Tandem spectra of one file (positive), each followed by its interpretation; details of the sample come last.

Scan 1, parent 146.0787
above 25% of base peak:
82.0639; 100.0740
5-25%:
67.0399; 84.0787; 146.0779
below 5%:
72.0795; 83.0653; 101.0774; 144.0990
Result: Precursor loses CH2O2 to 100.0740. Low-mass fragments fit 84.0787 C5H10N+. No formula scored well. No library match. RT 0.3 min.

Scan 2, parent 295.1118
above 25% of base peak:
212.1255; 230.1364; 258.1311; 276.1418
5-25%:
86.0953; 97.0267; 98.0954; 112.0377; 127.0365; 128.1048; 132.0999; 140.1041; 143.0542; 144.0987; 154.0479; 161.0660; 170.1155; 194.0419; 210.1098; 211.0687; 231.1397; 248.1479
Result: Composition C10H19N2O8+; not identified further. A better scan would help confirm this. Much of the strong signal is not assigned to this ion. RT 0.3 min.

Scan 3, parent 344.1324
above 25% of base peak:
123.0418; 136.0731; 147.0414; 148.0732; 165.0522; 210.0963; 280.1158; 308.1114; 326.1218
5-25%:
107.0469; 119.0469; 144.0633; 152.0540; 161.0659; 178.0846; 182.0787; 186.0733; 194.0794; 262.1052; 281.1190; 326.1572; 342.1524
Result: [M+H]+ of C15H21NO8; probably N-Fructosyl tyrosine, O=C(O)C(Cc1ccc(O)cc1)NCC1(O)OC(CO)C(O)C1O or a near isomer. RT 0.4 min.
Ranked candidates for C15H21NO8 [M+H]+: N-(1-deoxy-fructopyranos-1-yl)-tyrosine betaine, O=C(O)C(Cc1ccc(O)cc1)NCC1(O)OCC(O)C(O)C1O (16%); N-Fructosyl tyrosine, O=C(O)C(Cc1ccc(O)cc1)NCC1(O)OC(CO)C(O)C1O (16%); O=C(O)C(Cc1ccc(O)cc1)NCC(=O)C(O)C(O)C(O)CO (4%); something else (64%)
Fragment ions: 107.0469 C7H7O+; 119.0469 C8H7O+; 123.0418 C7H7O2+; 136.0731 C8H10NO+; 144.0633 C6H10NO3+; 147.0414 C9H7O2+ (loss of C6H15NO6); 148.0732 C9H10NO+ (loss of C6H12O7); 152.0540 C4H10NO5+ (loss of C11H12O3); 165.0522 C9H9O3+ (loss of C6H13NO5); 178.0846 C10H12NO2+ (loss of C5H10O6); 182.0787 C9H12NO3+ (loss of C6H10O5); 186.0733 C8H12NO4+ (loss of C7H10O4); 194.0794 C10H12NO3+ (loss of C5H10O5); 210.0963 C7H16NO6+ (loss of C8H6O2); 262.1052 C14H16NO4+ (loss of CH6O4); 280.1158 C14H18NO5+ (loss of CH2O2 + H2O); 308.1114 C15H18NO6+ (loss of 2 H2O); 326.1218 C15H20NO7+ (loss of H2O)

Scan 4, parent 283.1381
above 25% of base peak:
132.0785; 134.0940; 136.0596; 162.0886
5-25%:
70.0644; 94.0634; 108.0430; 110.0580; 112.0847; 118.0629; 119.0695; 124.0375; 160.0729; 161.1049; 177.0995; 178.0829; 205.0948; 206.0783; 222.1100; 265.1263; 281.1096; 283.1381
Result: C12H19N4O4+; most likely C12H18N4O4 as [M+H]+. No structure assigned. Class: Carboxylic acids and derivatives. A better scan would help confirm this. RT 0.5 min.
Fragment ions: 70.0644 C4H8N+; 94.0634 C6H8N+ (loss of C6H11N3O4); 108.0430 C6H6NO+ (loss of C6H13N3O3); 110.0580 C6H8NO+ (loss of C6H11N3O3); 112.0847 C5H10N3+ (loss of C7H9NO4); 118.0629 C8H8N+ (loss of C4H11N3O4); 119.0695 C5H11O3+ (loss of C7H8N4O); 124.0375 C6H6NO2+ (loss of C6H13N3O2); 132.0785 C9H10N+ (loss of C3H9N3O4); 134.0940 C9H12N+ (loss of C3H7N3O4); 136.0596 C4H10NO4+ (loss of C8H9N3); 160.0729 C10H10NO+ (loss of C2H9N3O3); 161.1049 C10H13N2+ (loss of C2H6N2O4); 162.0886 C10H12NO+ (loss of C2H7N3O3); 177.0995 C10H13N2O+ (loss of C2H6N2O3); 205.0948 C11H13N2O2+ (loss of CH6N2O2); 206.0783 C11H12NO3+ (loss of CH7N3O); 265.1263 C12H17N4O3+ (loss of H2O); 283.1381 C12H19N4O4+ precursor

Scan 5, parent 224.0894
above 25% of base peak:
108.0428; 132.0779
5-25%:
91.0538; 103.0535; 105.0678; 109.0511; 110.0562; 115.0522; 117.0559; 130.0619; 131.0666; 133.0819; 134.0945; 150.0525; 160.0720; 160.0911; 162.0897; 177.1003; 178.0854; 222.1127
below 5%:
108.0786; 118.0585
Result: [M+H]+ of C11H13NO4; best candidate, uncertain: 2-(carboxymethylamino)-3-phenylpropanoic acid, O=C(O)CNC(Cc1ccccc1)C(=O)O. Class: Carboxylic acids and derivatives. RT 0.6 min.
Ranked candidates for C11H13NO4 [M+H]+: 2-(carboxymethylamino)-3-phenylpropanoic acid, O=C(O)CNC(Cc1ccccc1)C(=O)O (58%); something else (42%)
Fragment ions: 91.0538 C7H7+ (loss of C4H7NO4); 103.0535 C8H7+ (loss of C3H7NO4); 105.0678 C8H9+ (loss of C3H5NO4); 108.0428 C6H6NO+ (loss of C5H8O3); 108.0786 C7H10N+ (loss of C4H4O4); 115.0522 C9H7+ (loss of C2H7NO4); 132.0779 C9H10N+ (loss of C2H4O4); 134.0945 C9H12N+ (loss of C2H2O4); 150.0525 C8H8NO2+ (loss of C3H6O2); 162.0897 C10H12NO+ (loss of CH2O3); 178.0854 C10H12NO2+ (loss of CH2O2)

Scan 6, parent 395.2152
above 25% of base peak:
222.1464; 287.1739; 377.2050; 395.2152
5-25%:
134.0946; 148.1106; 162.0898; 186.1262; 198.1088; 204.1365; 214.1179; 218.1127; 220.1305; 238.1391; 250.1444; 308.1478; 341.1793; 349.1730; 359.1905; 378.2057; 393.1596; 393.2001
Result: Precursor loses H2O to 377.2050, C2H6O to 349.1730, 3 H2O to 341.1793. Candidate ion formulas, none certain: C20H31N2O6+ (91% of fragment height). Top candidate: [M+H]+ of C20H30N2O6. If C20H31N2O6+: main product ions: 377.2050 C20H29N2O5+, 359.1905 C20H27N2O4+, 349.1730 C18H25N2O5+, 308.1478 C16H22NO5+, 287.1739 C17H23N2O2+, 222.1464 C13H20NO2+, 220.1305 C13H18NO2+, 204.1365 C13H18NO+, 198.1088 C10H16NO3+, 186.1262 C13H16N+, 162.0898 C10H12NO+, 148.1106 C10H14N+, 134.0946 C9H12N+. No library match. RT 0.6 min.

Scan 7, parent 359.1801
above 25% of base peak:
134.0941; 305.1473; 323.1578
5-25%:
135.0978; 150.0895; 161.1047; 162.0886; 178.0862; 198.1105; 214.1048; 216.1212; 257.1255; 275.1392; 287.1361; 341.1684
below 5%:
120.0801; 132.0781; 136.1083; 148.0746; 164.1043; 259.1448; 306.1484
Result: C16H27N2O7+; most likely C16H26N2O7 as [M+H]+. No structure assigned. RT 0.6 min.
Ranked candidates for C16H26N2O7 [M+H]+: O=Cc1ccc(CO)n1CCCCNCC(=O)C(O)C(O)C(O)CO (in silico) (15%); something else (85%)
Fragment ions: 132.0781 C9H10N+; 134.0941 C9H12N+; 150.0895 C9H12NO+; 161.1047 C10H13N2+ (loss of C6H14O7); 162.0886 C10H12NO+ (loss of C6H15NO6); 164.1043 C10H14NO+ (loss of C6H13NO6); 178.0862 C10H12NO2+ (loss of C6H15NO5); 198.1105 C10H16NO3+ (loss of C6H11NO4); 214.1048 C10H16NO4+ (loss of C6H11NO3); 216.1212 C10H18NO4+ (loss of C6H9NO3); 257.1255 C15H17N2O2+ (loss of CH10O5); 275.1392 C15H19N2O3+ (loss of CH8O4); 287.1361 C16H19N2O3+ (loss of H8O4); 305.1473 C16H21N2O4+ (loss of 3 H2O); 323.1578 C16H23N2O5+ (loss of 2 H2O); 341.1684 C16H25N2O6+ (loss of H2O)

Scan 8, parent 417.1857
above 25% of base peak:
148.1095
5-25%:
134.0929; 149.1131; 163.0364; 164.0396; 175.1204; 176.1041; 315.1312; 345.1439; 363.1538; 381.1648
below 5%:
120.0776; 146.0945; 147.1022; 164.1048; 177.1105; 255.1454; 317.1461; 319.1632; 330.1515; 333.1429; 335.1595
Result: Candidate ion formulas, none certain: C18H29N2O9+ (95% of fragment height). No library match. RT 0.8 min.

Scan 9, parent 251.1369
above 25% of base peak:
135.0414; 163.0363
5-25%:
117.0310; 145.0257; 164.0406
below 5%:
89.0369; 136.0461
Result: [M+H]+ of C13H18N2O3, probably Caffeoyl putrescin, NCCCCNC(=O)C=Cc1ccc(O)c(O)c1. Class: Cinnamic acids and derivatives. RT 0.8 min.
Ranked candidates for C13H18N2O3 [M+H]+: Caffeoyl putrescin, NCCCCNC(=O)C=Cc1ccc(O)c(O)c1 (88%); something else (12%)
Fragment ions: 117.0310 C8H5O+ (loss of C5H14N2O2); 135.0414 C8H7O2+ (piece *C=Cc1ccc(O)c(O)c1); 163.0363 C9H7O3+ caffeoyl acylium

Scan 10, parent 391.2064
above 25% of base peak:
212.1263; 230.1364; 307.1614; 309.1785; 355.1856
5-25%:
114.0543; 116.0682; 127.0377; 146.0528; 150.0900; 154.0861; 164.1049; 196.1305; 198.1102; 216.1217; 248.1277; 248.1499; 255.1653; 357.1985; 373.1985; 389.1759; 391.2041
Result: C17H31N2O8+; most likely C17H30N2O8 as [M+H]+. No structure assigned. Class: Carboxylic acids and derivatives. RT 1.1 min.
Ranked candidates for C17H30N2O8 [M+H]+: CC(C)CC(NCC(=O)C(O)C(O)C(O)CO)C(=O)N1CCCC1C(=O)O (in silico) (17%); CCC(C)C(NCC(=O)C(O)C(O)C(O)CO)C(=O)N1CCCC1C(=O)O (in silico) (3%); something else (80%)
Fragment ions: 114.0543 C5H8NO2+; 116.0682 C5H10NO2+; 127.0377 C6H7O3+; 150.0900 C9H12NO+; 154.0861 C8H12NO2+; 164.1049 C10H14NO+; 196.1305 C11H18NO2+ (loss of C6H13NO6); 198.1102 C10H16NO3+ (loss of C7H15NO5); 212.1263 C11H18NO3+ (loss of C6H13NO5); 216.1217 C10H18NO4+ (loss of C7H13NO4); 230.1364 C11H20NO4+ (loss of C6H11NO4); 248.1277 C14H18NO3+ (loss of C3H13NO5); 255.1653 C13H23N2O3+ (loss of C4H8O5); 307.1614 C16H23N2O4+ (loss of CH8O4); 309.1785 C16H25N2O4+ (loss of CH6O4); 355.1856 C17H27N2O6+ (loss of 2 H2O); 391.2041 C17H31N2O8+ precursor

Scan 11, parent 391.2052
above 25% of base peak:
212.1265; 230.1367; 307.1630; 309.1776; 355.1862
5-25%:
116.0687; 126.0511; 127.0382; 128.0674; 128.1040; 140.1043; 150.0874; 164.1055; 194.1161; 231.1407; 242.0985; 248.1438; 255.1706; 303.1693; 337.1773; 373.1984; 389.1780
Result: C17H31N2O8+; most likely C17H30N2O8 as [M+H]+. No structure assigned. RT 1.2 min.
Ranked candidates for C17H30N2O8 [M+H]+: CC(C)CC(NCC(=O)C(O)C(O)C(O)CO)C(=O)N1CCCC1C(=O)O (in silico) (17%); CCC(C)C(NCC(=O)C(O)C(O)C(O)CO)C(=O)N1CCCC1C(=O)O (in silico) (3%); something else (80%)
Fragment ions: 116.0687 C5H10NO2+; 127.0382 C6H7O3+; 128.0674 C6H10NO2+; 128.1040 C7H14NO+; 140.1043 C8H14NO+; 164.1055 C10H14NO+; 194.1161 C11H16NO2+ (loss of C6H15NO6); 212.1265 C11H18NO3+ (loss of C6H13NO5); 230.1367 C11H20NO4+ (loss of C6H11NO4); 242.0985 C11H16NO5+ (loss of C6H15NO3); 248.1438 C11H22NO5+ (loss of C6H9NO3); 307.1630 C16H23N2O4+ (loss of CH8O4); 309.1776 C16H25N2O4+ (loss of CH6O4); 355.1862 C17H27N2O6+ (loss of 2 H2O)

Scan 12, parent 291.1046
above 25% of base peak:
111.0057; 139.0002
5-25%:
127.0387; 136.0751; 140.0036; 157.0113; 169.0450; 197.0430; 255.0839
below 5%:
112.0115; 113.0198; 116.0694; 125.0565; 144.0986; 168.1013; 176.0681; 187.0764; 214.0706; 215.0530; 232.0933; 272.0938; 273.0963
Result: Ion formula probably C12H19O8+. A better scan would help confirm this. RT 1.2 min.
Ranked candidates for C12H20O9 [M+H-H2O]+: CC(C)OC1OC(COC(=O)CC(=O)O)C(O)C(O)C1O (in silico) (15%); something else (85%)
Fragment ions: 111.0057 C5H3O3+ (loss of C7H16O5); 127.0387 C6H7O3+ (loss of C6H12O5); 157.0113 C6H5O5+ (loss of C6H14O3); 197.0430 C9H9O5+ (loss of C3H10O3); 215.0530 C9H11O6+ (loss of C3H8O2); 255.0839 C12H15O6+ (loss of 2 H2O)

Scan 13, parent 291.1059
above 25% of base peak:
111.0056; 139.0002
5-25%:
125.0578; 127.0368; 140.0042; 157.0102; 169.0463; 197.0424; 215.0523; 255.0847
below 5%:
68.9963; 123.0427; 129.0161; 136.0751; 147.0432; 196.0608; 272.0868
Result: Composition C12H19O8+; not identified further. Class: Organooxygen compounds. A better scan would help confirm this. RT 1.2 min.
Ranked candidates for C12H20O9 [M+H-H2O]+: CC(C)OC1OC(COC(=O)CC(=O)O)C(O)C(O)C1O (in silico) (15%); something else (85%)
Fragment ions: 68.9963 C3HO2+; 111.0056 C5H3O3+ (loss of C7H16O5); 125.0578 C7H9O2+ (loss of C5H10O6); 127.0368 C6H7O3+ (loss of C6H12O5); 157.0102 C6H5O5+ (loss of C6H14O3); 169.0463 C8H9O4+ (loss of C4H10O4); 197.0424 C9H9O5+ (loss of C3H10O3); 215.0523 C9H11O6+ (loss of C3H8O2); 255.0847 C12H15O6+ (loss of 2 H2O)

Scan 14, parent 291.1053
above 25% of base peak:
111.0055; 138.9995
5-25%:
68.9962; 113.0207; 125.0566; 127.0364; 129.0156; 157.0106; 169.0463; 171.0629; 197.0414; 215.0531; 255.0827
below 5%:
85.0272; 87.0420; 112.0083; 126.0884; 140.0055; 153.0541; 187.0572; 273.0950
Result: Ion formula probably C12H19O8+. A better scan would help confirm this. RT 1.3 min.
Fragment ions: 68.9962 C3HO2+; 111.0055 C5H3O3+ (loss of C7H16O5); 113.0207 C5H5O3+ (loss of C7H14O5); 125.0566 C7H9O2+ (loss of C5H10O6); 127.0364 C6H7O3+ (loss of C6H12O5); 129.0156 C5H5O4+ (loss of C7H14O4); 157.0106 C6H5O5+ (loss of C6H14O3); 169.0463 C8H9O4+ (loss of C4H10O4); 171.0629 C8H11O4+ (loss of C4H8O4); 197.0414 C9H9O5+ (loss of C3H10O3); 215.0531 C9H11O6+ (loss of C3H8O2); 255.0827 C12H15O6+ (loss of 2 H2O)

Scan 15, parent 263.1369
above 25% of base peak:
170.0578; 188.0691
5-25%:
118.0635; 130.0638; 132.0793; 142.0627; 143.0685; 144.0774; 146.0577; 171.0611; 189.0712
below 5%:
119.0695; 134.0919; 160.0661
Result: [M+H]+ of C14H18N2O3; a weak lead is 2-(2-hydroxypropylamino)-3-(1H-indol-3-yl)propanoic acid, CC(O)CNC(Cc1c[nH]c2ccccc12)C(=O)O or something close to it. RT 1.6 min.
Fragment ions: 118.0635 C8H8N+ (loss of C6H11NO3); 130.0638 C9H8N+ (loss of C5H11NO3); 132.0793 C9H10N+ (loss of C5H9NO3); 142.0627 C10H8N+ (loss of C4H11NO3); 146.0577 C9H8NO+ (loss of C5H11NO2); 170.0578 C11H8NO+ (loss of C3H11NO2); 188.0691 C11H10NO2+ (loss of C3H9NO)

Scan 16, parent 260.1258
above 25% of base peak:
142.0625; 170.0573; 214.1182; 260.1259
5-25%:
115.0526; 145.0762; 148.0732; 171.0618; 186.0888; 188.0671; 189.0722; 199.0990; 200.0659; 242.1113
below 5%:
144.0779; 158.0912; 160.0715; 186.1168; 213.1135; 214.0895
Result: C15H18NO3+; most likely C15H17NO3 as [M+H]+. No structure assigned. RT 1.9 min.
Fragment ions: 115.0526 C9H7+ (loss of C6H11NO3); 142.0625 C10H8N+ (loss of C5H10O3); 144.0779 C10H10N+ (loss of C5H8O3); 148.0732 C9H10NO+ (loss of C6H8O2); 170.0573 C11H8NO+ (loss of C4H10O2); 186.0888 C12H12NO+ (loss of C3H6O2); 188.0671 C11H10NO2+ (loss of C4H8O); 214.1182 C14H16NO+ (loss of CH2O2); 260.1259 C15H18NO3+ precursor

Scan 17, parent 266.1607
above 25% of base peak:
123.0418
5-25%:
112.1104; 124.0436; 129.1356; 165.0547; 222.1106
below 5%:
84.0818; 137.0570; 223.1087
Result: Low-mass fragments fit 129.1356 C7H17N2+, 112.1104 C7H14N+. Candidate ion formulas, none certain: C12H20N5O2+ (75% of fragment height). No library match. RT 1.9 min.

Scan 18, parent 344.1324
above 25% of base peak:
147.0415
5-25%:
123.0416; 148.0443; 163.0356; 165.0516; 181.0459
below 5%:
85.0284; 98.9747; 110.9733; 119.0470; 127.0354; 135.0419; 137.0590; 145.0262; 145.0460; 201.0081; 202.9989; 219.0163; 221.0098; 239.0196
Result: [M+NH4]+ of C15H18O8; a weak lead is Coumaroyl Hexoside, O=C(C=Cc1ccc(O)cc1)OC1OC(CO)C(O)C(O)C1O or something close to it. Class: Cinnamic acids and derivatives. RT 2.1 min.
Ranked candidates for C15H18O8 [M+NH4]+: Coumaroyl Hexoside, O=C(C=Cc1ccc(O)cc1)OC1OC(CO)C(O)C(O)C1O (55%); O=C(C=Cc1ccccc1O)OC1OC(CO)C(O)C(O)C1O (5%); O=C(C=Cc1ccc(O)cc1)OCC1OC(O)C(O)C(O)C1O (4%); O=C(O)C=Cc1ccc(OC2OC(CO)C(O)C(O)C2O)cc1 (4%); something else (32%)
Fragment ions: 85.0284 C4H5O2+; 119.0470 C8H7O+; 123.0416 C7H7O2+; 135.0419 C8H7O2+; 147.0415 C9H7O2+ (loss of C6H15NO6); 163.0356 C9H7O3+ (loss of C6H15NO5); 165.0516 C9H9O3+ (loss of C6H13NO5); 181.0459 C9H9O4+ (loss of C6H13NO4)

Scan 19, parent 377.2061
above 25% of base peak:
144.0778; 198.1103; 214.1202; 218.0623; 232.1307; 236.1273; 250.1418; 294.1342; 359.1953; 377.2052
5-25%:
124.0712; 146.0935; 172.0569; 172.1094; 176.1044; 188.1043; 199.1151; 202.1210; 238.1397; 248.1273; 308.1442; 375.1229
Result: C20H29N2O5+; most likely C20H28N2O5 as [M+H]+. No structure assigned. RT 2.1 min.
Fragment ions: 144.0778 C10H10N+; 146.0935 C10H12N+; 172.0569 C7H10NO4+; 172.1094 C12H14N+; 176.1044 C11H14NO+; 188.1043 C12H14NO+ (loss of C8H15NO4); 198.1103 C10H16NO3+ (loss of C10H13NO2); 202.1210 C13H16NO+ (loss of C7H13NO4); 214.1202 C14H16NO+ (loss of C6H13NO4); 232.1307 C14H18NO2+ (loss of C6H11NO3); 236.1273 C13H18NO3+ (loss of C7H11NO2); 238.1397 C13H20NO3+ (loss of C7H9NO2); 248.1273 C14H18NO3+ (loss of C6H11NO2); 250.1418 C14H20NO3+ (loss of C6H9NO2); 308.1442 C16H22NO5+ (loss of C4H7N); 359.1953 C20H27N2O4+ (loss of H2O); 377.2052 C20H29N2O5+ precursor

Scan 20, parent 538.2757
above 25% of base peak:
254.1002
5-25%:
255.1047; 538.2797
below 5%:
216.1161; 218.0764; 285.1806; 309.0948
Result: Candidate ion formulas, none certain: C29H41NNaO7+ (100% of fragment height). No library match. RT 2.3 min.

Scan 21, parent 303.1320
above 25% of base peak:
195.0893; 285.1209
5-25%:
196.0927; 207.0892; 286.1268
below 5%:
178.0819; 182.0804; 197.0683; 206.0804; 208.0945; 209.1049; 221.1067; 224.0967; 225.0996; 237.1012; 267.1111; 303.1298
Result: [M+H]+ of C16H18N2O4; best candidate, uncertain: Aspergillspin B, OCC(O)C(O)CC(O)c1nccc2c1[nH]c1ccccc12. Class: Harmala alkaloids. RT 2.5 min.
Ranked candidates for C16H18N2O4 [M+H]+: Aspergillspin B, OCC(O)C(O)CC(O)c1nccc2c1[nH]c1ccccc12 (63%); something else (37%)
Fragment ions: 195.0893 C13H11N2+ (loss of C3H8O4); 206.0804 C11H12NO3+ (loss of C5H7NO); 207.0892 C14H11N2+ (loss of C2H8O4); 225.0996 C14H13N2O+ (loss of C2H6O3); 237.1012 C15H13N2O+ (loss of CH6O3); 285.1209 C16H17N2O3+ (loss of H2O); 303.1298 C16H19N2O4+ precursor

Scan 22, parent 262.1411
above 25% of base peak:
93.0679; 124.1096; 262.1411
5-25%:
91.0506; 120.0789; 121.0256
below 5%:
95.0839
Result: [M+H]+ of C15H19NO3; a weak lead is Cochlearine, CN1C2CCC1CC(OC(=O)c1cccc(O)c1)C2 or something close to it. RT 2.6 min.
Ranked candidates for C15H19NO3 [M+H]+: Cochlearine, CN1C2CCC1CC(OC(=O)c1cccc(O)c1)C2 (39%); O-(4-Hydroxybenzoyl)tropine, CN1C2CCC1CC(OC(=O)c1ccc(O)cc1)C2 (30%); something else (31%)
Fragment ions: 93.0679 C7H9+ (loss of C8H11NO3); 95.0839 C7H11+ (loss of C8H9NO3); 120.0789 C8H10N+ (loss of C7H10O3); 121.0256 C7H5O2+ (loss of C8H15NO); 124.1096 C8H14N+ (loss of C7H6O3); 262.1411 C15H20NO3+ precursor

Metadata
Source given for the study: food metagenome
MS platform: maXis
Sample: extract: ethanol-water (19:1); method: C18 reverse phase UHPLC, ESI positive, Bruker maXis impact HD; food category: food_source_plant; material: paprika_ground; setting: solid material, frozen
Study: GFOP - Food - Beverage - Data set 1
Keywords: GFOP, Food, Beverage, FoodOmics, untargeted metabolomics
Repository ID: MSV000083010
